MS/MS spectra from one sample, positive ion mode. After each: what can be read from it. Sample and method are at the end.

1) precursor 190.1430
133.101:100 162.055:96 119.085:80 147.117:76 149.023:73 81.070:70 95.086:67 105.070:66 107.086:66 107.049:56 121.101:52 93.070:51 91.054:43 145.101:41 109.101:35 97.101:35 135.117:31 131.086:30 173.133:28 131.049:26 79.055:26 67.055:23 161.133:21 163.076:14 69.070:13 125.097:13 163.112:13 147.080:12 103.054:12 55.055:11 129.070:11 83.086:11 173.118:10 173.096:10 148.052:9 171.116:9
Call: Ion formula C9H20NO3+; adduct and structure open. This scan alone may not settle the call. Eluted at 4.5 min.

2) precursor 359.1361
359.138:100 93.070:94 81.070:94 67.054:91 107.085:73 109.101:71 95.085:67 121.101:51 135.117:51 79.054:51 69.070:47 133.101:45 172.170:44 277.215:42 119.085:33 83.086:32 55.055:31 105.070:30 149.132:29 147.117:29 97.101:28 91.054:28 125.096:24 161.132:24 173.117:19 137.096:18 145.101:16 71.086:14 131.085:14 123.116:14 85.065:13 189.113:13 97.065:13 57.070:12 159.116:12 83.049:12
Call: Tentatively COc1cc(C=CC(=O)NCCc2c[nH]c3ccccc23)ccc1O (C20H20N2O3, [M+Na]+). Another ion of the same compound would help confirm this. Confidence 0.52. Eluted at 4.5 min.
Peak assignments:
359.138: C20H20N2NaO3+ (precursor)
161.132: C12H17+
159.116: C12H15+
147.117: C11H15+
145.101: C11H13+
137.096: C9H13O+
135.117: C10H15+
133.101: C10H13+
131.085: C10H11+
125.096: C8H13O+
123.116: C9H15+
121.101: C9H13+
119.085: C9H11+
109.101: C8H13+
107.085: C8H11+
105.070: C8H9+
97.101: C7H13+
97.065: C6H9O+
95.085: C7H11+
93.070: C7H9+
91.054: C7H7+
85.065: C5H9O+
83.086: C6H11+
83.049: C5H7O+
81.070: C6H9+
79.054: C6H7+
71.086: C5H11+
69.070: C5H9+
67.054: C5H7+
57.070: C4H9+
55.055: C4H7+

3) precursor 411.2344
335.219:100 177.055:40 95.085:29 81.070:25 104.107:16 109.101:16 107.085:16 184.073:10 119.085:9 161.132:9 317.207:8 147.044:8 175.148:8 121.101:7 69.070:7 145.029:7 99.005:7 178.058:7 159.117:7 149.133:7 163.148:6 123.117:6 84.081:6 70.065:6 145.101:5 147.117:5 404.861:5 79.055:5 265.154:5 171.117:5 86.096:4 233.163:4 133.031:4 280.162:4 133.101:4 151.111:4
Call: Low-mass fragments fit 163.148 C12H19+, 161.132 C12H17+, 159.117 C12H15+, 149.133 C11H17+, 147.117 C11H15+, 145.101 C11H13+, 123.117 C9H15+, 121.101 C9H13+, 119.085 C9H11+, 109.101 C8H13+, 107.085 C8H11+, 104.107 C5H14NO+, 95.085 C7H11+, 84.081 C5H10N+, 81.070 C6H9+, 70.065 C4H8N+, 69.070 C5H9+. Eluted at 4.5 min.

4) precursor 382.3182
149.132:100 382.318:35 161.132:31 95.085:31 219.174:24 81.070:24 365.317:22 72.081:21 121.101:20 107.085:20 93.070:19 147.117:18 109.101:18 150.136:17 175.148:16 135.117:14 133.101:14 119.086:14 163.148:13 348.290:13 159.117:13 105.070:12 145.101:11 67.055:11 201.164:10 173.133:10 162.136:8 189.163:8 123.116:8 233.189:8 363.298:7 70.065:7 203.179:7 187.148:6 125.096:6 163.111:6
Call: Tentative composition C27H41O+. The selected precursor is its M+1 isotope peak. Confidence 0.73. Eluted at 4.6 min.

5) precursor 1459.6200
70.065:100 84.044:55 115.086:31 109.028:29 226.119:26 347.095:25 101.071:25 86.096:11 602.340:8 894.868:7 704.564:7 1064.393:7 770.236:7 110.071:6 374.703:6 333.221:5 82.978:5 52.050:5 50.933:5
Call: Low-mass fragments fit 115.086 C5H11N2O+, 110.071 C5H8N3+, 101.071 C4H9N2O+, 86.096 C5H12N+, 84.044 C4H6NO+, 70.065 C4H8N+. Eluted at 4.6 min.

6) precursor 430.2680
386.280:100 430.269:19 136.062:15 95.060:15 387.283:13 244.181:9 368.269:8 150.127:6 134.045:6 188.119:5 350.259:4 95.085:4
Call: Precursor loses CO2 to 386.280. Low-mass fragments fit 150.127 C10H16N+, 136.062 C5H6N5+, 95.060 C5H7N2+. Formula candidates: C24H36N3O4+ (86% of fragment height). Eluted at 4.6 min.

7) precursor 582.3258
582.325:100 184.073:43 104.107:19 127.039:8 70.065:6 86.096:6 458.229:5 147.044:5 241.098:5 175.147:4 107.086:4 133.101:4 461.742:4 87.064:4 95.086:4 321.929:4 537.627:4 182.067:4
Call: Low-mass fragments fit 133.101 C10H13+, 127.039 C6H7O3+, 107.086 C8H11+, 104.107 C5H14NO+, 95.086 C7H11+, 86.096 C5H12N+, 70.065 C4H8N+. Eluted at 4.7 min.

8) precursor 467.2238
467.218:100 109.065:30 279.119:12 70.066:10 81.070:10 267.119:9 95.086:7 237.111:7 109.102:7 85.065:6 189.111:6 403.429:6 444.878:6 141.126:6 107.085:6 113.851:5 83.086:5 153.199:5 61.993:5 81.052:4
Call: Low-mass fragments fit 109.102 C8H13+, 109.065 C7H9O+, 107.085 C8H11+, 95.086 C7H11+, 85.065 C5H9O+, 83.086 C6H11+, 81.070 C6H9+, 70.066 C4H8N+. Eluted at 4.7 min.

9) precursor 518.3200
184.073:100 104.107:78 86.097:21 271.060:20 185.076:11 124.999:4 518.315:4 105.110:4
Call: Ion C26H49NO7P+, likely [M+H]+ of C26H48NO7P; structure open. Class: Glycerophospholipids. Confidence 0.88. Eluted at 4.8 min.
Peak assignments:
184.073: C5H15NO4P+
124.999: C2H6O4P+
104.107: C5H14NO+
86.097: C5H12N+

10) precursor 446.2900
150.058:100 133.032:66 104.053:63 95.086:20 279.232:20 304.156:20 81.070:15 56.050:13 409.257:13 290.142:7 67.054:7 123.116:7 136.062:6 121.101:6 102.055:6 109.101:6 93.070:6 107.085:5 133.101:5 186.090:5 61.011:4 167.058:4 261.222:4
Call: Low-mass fragments fit 136.062 C5H6N5+, 123.116 C9H15+, 121.101 C9H13+, 109.101 C8H13+, 107.085 C8H11+, 102.055 C4H8NO2+, 95.086 C7H11+, 93.070 C7H9+, 81.070 C6H9+, 67.054 C5H7+, 56.050 C3H6N+. Eluted at 5.0 min.

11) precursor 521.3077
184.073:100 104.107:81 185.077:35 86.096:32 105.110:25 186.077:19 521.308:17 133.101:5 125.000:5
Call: Low-mass fragments fit 133.101 C10H13+, 104.107 C5H14NO+, 86.096 C5H12N+. Eluted at 5.1 min.

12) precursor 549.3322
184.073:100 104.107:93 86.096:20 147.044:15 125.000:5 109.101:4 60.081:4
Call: Low-mass fragments fit 104.107 C5H14NO+, 86.096 C5H12N+. Formula candidates: C33H45N2O5+ (79% of fragment height). Eluted at 5.1 min.

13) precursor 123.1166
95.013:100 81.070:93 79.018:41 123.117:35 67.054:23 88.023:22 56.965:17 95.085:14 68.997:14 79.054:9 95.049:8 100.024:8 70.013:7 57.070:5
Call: Ion formula C9H15+; adduct and structure open. Eluted at 5.1 min.

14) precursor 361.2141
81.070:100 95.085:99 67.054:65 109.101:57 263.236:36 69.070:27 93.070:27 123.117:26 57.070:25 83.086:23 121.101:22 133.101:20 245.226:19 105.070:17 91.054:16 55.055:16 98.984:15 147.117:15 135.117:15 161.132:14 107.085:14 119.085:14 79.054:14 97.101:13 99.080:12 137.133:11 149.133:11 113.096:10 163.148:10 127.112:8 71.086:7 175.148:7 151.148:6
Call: Precursor loses H3PO4 to 263.236. Low-mass fragments fit 163.148 C12H19+, 161.132 C12H17+, 151.148 C11H19+, 149.133 C11H17+, 147.117 C11H15+, 137.133 C10H17+, 135.117 C10H15+, 133.101 C10H13+, 127.112 C8H15O+, 123.117 C9H15+, 121.101 C9H13+, 119.085 C9H11+, 113.096 C7H13O+, 109.101 C8H13+, 107.085 C8H11+, 105.070 C8H9+, 99.080 C6H11O+, 97.101 C7H13+, 95.085 C7H11+, 93.070 C7H9+, 91.054 C7H7+, 83.086 C6H11+, 81.070 C6H9+, 79.054 C6H7+, 71.086 C5H11+, 69.070 C5H9+, 67.054 C5H7+, 57.070 C4H9+, 55.055 C4H7+. Formula candidates: C25H29O2+ (87% of fragment height). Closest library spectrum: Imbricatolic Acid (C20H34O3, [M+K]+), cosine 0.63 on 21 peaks; too weak to name it. Eluted at 5.2 min.

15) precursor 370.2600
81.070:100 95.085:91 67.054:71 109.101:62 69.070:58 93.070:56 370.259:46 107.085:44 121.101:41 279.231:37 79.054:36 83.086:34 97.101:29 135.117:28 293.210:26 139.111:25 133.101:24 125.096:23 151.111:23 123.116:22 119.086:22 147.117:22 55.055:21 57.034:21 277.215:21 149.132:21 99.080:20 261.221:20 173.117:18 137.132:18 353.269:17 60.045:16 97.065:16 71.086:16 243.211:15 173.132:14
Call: Tentative composition C20H36NO5+. Confidence 0.75. Eluted at 5.3 min.
Peak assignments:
370.259: C20H36NO5+ (precursor)
293.210: C18H29O3+ loss of C2H7NO2
279.231: C18H31O2+ loss of C2H5NO3
277.215: C18H29O2+ loss of C2H7NO3
261.221: C18H29O+
243.211: C18H27+
173.132: C13H17+
173.117: C9H17O3+
151.111: C10H15O+
149.132: C11H17+
147.117: C11H15+
139.111: C9H15O+
137.132: C10H17+
135.117: C10H15+
133.101: C10H13+
125.096: C8H13O+
123.116: C9H15+
121.101: C9H13+
119.086: C9H11+
109.101: C8H13+
107.085: C8H11+
99.080: C6H11O+
97.101: C7H13+
97.065: C6H9O+
95.085: C7H11+
93.070: C7H9+
83.086: C6H11+
81.070: C6H9+
79.054: C6H7+
71.086: C5H11+
69.070: C5H9+
67.054: C5H7+
57.034: C3H5O+
55.055: C4H7+

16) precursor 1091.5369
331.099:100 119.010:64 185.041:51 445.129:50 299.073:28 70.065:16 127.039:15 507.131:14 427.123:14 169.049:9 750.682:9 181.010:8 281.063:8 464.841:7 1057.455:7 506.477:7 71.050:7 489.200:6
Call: Low-mass fragments fit 127.039 C6H7O3+, 71.050 C4H7O+, 70.065 C4H8N+. Eluted at 5.3 min.

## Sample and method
Source given for the study: C57BL/6N
Acquired on: Q Exactive
Run details: latitude and longitude as deposited: 42.06 N, 87.67 W; time: pre sleep deprivation; extract: methanol-water (1:1); material: control food; method: C18 reverse phase, positive mode, Q Exactive
Project: ONR Primary - Stool
